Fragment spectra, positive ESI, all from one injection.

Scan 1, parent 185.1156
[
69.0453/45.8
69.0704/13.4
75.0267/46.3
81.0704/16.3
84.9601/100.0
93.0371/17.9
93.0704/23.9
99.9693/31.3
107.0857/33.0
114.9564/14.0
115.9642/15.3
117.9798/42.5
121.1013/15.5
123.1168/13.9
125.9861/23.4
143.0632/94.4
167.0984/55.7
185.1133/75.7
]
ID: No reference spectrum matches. No confident formula. Small ions: 123.1168 C9H15+, 121.1013 C9H13+, 107.0857 C8H11+. Retention 8.7 min.

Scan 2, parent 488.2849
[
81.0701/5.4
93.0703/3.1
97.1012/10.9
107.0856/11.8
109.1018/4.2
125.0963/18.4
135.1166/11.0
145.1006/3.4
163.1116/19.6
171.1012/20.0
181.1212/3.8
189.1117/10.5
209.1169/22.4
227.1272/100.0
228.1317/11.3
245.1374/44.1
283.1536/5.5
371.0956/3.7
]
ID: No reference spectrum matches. Ranked ion formulas (unconfirmed): C24H42NO9+ (score 0.37, explains 92%). Small ions: 135.1166 C10H15+, 125.0963 C8H13O+, 107.0856 C8H11+, 97.1012 C7H13+, 81.0701 C6H9+. Retention 8.7 min.

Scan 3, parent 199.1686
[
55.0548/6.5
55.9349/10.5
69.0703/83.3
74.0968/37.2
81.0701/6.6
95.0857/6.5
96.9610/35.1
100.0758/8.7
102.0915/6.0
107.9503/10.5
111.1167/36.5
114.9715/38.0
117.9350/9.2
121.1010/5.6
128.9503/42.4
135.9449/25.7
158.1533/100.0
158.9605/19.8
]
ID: Peaks explained: 111.1167 C8H15+, 81.0701 C6H9+, 69.0703 C5H9+. Ion C12H23O2+, likely [M+H]+ of C12H22O2; structure open. Much of the strong signal is not assigned to this ion. Retention 8.7 min.

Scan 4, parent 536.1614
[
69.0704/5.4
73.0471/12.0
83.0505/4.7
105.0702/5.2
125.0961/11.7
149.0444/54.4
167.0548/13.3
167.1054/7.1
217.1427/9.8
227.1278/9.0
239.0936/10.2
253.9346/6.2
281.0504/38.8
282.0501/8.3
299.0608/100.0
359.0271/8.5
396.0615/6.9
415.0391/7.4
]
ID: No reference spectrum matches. No confident formula. Small ions: 125.0961 C8H13O+, 105.0702 C8H9+, 69.0704 C5H9+. Retention 8.7 min.

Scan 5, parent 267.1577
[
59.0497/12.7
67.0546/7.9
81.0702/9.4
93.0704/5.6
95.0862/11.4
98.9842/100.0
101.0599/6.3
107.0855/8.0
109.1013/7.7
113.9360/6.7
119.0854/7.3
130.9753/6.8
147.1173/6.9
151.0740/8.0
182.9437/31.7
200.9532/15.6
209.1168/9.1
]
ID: Composition C15H23O4+; not identified further. This scan alone may not settle the call. Much of the strong signal is not assigned to this ion. Retention 8.7 min.

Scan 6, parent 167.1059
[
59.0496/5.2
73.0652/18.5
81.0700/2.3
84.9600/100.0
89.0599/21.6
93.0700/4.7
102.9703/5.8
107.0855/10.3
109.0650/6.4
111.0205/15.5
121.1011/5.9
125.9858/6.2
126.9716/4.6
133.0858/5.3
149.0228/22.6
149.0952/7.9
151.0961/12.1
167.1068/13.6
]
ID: Fragment formulas: 149.0952 C10H13O+, 107.0855 C8H11+, 73.0652 C4H9O+. Ion C10H15O2+, likely [M+H]+ of C10H14O2; structure open. Much of the strong signal is not assigned to this ion. Retention 8.8 min.

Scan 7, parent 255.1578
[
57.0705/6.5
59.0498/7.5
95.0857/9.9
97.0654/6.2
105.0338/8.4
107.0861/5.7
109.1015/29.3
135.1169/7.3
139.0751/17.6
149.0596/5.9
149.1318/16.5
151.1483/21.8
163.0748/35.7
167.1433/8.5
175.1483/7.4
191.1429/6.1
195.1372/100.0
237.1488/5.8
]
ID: Peaks explained: 195.1372 C12H19O2+, 151.1483 C11H19+, 139.0751 C8H11O2+, 109.1015 C8H13+. Ion C14H23O4+, likely [M+H]+ of C14H22O4; structure open. (p = 0.86). Retention 8.8 min.

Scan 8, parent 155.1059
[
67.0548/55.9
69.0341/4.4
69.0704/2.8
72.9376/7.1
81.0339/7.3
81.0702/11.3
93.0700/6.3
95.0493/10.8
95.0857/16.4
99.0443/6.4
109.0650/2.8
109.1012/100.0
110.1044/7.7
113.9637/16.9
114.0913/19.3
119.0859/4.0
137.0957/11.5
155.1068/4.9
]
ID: Fragments: 109.1012 C8H13+, 95.0857 C7H11+, 67.0548 C5H7+. Ion C9H15O2+, likely [M+H]+ of C9H14O2; structure open. (p = 0.89). Retention 8.8 min.
Possible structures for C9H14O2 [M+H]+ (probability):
  5-pent-1-enyloxolan-2-one, CCCC=CC1CCC(=O)O1, p=0.14
  other, p=0.86

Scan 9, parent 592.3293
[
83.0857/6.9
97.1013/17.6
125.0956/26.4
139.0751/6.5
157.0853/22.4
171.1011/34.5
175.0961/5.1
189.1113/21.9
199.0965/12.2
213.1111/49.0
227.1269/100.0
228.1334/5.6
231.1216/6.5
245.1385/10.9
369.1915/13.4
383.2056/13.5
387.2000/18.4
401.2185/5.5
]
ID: Fragment formulas: 227.1269 C12H19O4+, 213.1111 C11H17O4+, 171.1011 C9H15O3+. Ion formula probably C28H50NO12+. Retention 8.8 min.

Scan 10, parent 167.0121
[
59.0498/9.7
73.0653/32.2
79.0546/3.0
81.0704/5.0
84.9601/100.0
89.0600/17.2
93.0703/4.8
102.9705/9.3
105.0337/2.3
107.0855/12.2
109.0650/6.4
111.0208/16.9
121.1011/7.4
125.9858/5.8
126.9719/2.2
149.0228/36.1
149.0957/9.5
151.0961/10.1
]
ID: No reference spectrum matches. No confident formula. Small ions: 59.0498 C3H7O+. Retention 8.8 min.

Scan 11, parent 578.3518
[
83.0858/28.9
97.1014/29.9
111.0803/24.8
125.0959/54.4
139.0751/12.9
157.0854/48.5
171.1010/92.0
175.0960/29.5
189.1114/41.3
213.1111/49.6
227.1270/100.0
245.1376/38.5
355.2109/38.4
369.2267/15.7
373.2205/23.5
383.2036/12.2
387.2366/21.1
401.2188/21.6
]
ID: Main product ions: 227.1270 C12H19O4+, 213.1111 C11H17O4+, 189.1114 C9H17O4+, 171.1010 C9H15O3+, 157.0854 C8H13O3+, 125.0959 C8H13O+. Ion formula probably C28H52NO11+. Retention 8.8 min.

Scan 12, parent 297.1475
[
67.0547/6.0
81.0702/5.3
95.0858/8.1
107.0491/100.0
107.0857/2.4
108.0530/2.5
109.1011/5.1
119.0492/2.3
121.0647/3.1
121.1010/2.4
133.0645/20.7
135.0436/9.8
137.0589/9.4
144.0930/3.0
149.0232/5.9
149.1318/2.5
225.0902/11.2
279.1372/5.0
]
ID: Composition C19H21O3+; not identified further. This scan alone may not settle the call. (p = 0.97). Retention 8.8 min.

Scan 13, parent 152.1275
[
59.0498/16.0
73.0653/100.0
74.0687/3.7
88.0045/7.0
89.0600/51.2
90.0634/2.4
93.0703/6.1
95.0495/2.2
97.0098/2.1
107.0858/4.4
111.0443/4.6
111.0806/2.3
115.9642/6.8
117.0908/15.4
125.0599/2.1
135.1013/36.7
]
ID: Peaks explained: 89.0600 C4H9O2+, 73.0653 C4H9O+. Tentatively 2-(2-Ethoxyethoxy)ethanol, CCOCCOCCO or a related isomer (C6H14O3, [M+NH4]+). (p = 0.51). Retention 8.8 min.
Possible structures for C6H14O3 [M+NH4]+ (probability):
  2-(2-Ethoxyethoxy)ethanol, CCOCCOCCO, p=0.50
  other, p=0.50

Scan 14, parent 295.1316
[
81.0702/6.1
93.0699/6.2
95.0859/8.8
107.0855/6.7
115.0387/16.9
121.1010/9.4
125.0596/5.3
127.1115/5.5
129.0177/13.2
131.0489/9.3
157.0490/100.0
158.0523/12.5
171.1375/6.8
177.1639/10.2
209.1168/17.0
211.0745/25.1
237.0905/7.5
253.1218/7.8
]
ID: Peaks explained: 253.1218 C17H17O2+, 211.0745 C14H11O2+, 131.0489 C9H7O+, 121.1010 C9H13+, 115.0387 C5H7O3+, 95.0859 C7H11+. Ion formula probably C19H19O3+. Much of the strong signal is not assigned to this ion. Retention 8.8 min.

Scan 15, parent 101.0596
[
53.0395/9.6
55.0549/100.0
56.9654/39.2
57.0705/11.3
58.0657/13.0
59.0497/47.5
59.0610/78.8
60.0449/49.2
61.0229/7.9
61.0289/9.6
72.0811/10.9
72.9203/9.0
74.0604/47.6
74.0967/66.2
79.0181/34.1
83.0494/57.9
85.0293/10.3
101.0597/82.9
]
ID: Fragments: 83.0494 C5H7O+, 55.0549 C4H7+. Likely 5-valerolactone, O=C1CCCCO1 or a close isomer (C5H8O2, [M+H]+). Retention 8.8 min.

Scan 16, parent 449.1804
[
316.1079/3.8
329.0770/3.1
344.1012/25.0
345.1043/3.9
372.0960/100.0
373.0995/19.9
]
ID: Ion formula probably C27H26N2NaO3+. Another ion of the same compound would help confirm this. Retention 8.9 min.

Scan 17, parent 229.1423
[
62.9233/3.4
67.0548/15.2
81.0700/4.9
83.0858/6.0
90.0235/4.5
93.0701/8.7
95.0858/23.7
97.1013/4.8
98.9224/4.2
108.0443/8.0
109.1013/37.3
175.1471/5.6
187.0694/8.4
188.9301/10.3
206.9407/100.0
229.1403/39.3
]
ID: Composition C12H21O4+; not identified further. This scan alone may not settle the call. Retention 8.9 min.

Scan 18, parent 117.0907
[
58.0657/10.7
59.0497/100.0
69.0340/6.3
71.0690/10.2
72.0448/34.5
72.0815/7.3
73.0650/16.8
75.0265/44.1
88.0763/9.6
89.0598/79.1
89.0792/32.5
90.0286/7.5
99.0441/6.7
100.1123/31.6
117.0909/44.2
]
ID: Main product ions: 89.0598 C4H9O2+, 59.0497 C3H7O+. Ion formula probably C6H13O2+. (p = 0.76). Retention 8.9 min.

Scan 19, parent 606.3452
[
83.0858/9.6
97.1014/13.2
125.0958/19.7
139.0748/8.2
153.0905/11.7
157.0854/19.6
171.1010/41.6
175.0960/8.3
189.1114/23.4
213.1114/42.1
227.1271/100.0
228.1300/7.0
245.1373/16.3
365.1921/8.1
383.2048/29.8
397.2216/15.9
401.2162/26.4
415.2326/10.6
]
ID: Fragments: 401.2162 C20H33O8+, 383.2048 C20H31O7+, 227.1271 C12H19O4+, 213.1114 C11H17O4+, 189.1114 C9H17O4+, 171.1010 C9H15O3+. Ion formula probably C29H52NO12+. Retention 8.9 min.

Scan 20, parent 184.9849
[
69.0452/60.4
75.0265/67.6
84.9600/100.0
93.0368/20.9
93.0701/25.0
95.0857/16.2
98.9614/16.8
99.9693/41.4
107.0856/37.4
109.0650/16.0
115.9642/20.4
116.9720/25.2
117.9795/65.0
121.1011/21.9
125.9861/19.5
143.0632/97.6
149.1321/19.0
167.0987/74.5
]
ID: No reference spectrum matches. No confident formula. Retention 8.9 min.

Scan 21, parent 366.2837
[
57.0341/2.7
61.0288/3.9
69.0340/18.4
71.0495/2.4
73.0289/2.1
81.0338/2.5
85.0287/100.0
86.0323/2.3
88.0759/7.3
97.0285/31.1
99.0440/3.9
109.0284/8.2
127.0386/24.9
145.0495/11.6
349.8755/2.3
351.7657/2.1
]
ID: Fragments: 127.0386 C6H7O3+, 97.0285 C5H5O2+, 85.0287 C4H5O2+, 69.0340 C4H5O+. Likely Lauryl glucoside, CCCCCCCCCCCCOC1OC(CO)C(O)C(O)C1O or a close isomer (C18H36O6, [M+NH4]+). (p = 0.75). Retention 8.9 min.
Possible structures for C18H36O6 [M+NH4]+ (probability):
  Lauryl glucoside, CCCCCCCCCCCCOC1OC(CO)C(O)C(O)C1O, p=0.75
  other, p=0.25

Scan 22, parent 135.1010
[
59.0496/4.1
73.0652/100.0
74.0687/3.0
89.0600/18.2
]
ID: Peaks explained: 89.0600 C4H9O2+, 73.0652 C4H9O+, 59.0496 C3H7O+. [M+H]+ of C6H14O3, probably 2-(2-Ethoxyethoxy)ethanol, CCOCCOCCO. Class: Organooxygen compounds. (p = 0.80). Retention 8.9 min.
Possible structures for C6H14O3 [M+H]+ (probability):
  2-(2-Ethoxyethoxy)ethanol, CCOCCOCCO, p=0.80
  other, p=0.20

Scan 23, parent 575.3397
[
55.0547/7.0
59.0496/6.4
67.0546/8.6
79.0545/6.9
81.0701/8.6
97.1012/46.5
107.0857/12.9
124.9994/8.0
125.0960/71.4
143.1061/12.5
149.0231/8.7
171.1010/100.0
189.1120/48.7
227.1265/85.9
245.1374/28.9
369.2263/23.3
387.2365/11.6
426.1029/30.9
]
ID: Peaks explained: 227.1265 C12H19O4+, 189.1120 C9H17O4+, 171.1010 C9H15O3+, 125.0960 C8H13O+. Ion formula probably C29H51O11+. Retention 8.9 min.

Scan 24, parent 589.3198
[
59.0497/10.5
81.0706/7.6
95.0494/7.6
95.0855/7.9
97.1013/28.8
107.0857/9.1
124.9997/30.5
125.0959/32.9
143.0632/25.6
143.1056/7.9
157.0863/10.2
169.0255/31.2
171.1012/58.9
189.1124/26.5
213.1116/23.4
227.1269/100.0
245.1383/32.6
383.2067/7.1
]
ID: Ion formula probably C29H49O12+. Retention 8.9 min.

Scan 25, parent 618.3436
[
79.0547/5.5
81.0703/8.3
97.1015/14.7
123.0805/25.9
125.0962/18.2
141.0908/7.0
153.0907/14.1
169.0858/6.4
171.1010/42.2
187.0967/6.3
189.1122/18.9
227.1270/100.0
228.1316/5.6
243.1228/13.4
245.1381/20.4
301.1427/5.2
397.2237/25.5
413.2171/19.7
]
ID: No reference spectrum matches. Ranked ion formulas (unconfirmed): C30H52NO12+ (score 0.09, explains 91%). Small ions: 125.0962 C8H13O+, 123.0805 C8H11O+, 97.1015 C7H13+, 81.0703 C6H9+, 79.0547 C6H7+. Retention 8.9 min.

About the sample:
Listed for the study as a whole: Bacteria, Fungi
MS platform: Q Exactive Plus
Setting: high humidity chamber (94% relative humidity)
Material: building material coupon swab
Dataset: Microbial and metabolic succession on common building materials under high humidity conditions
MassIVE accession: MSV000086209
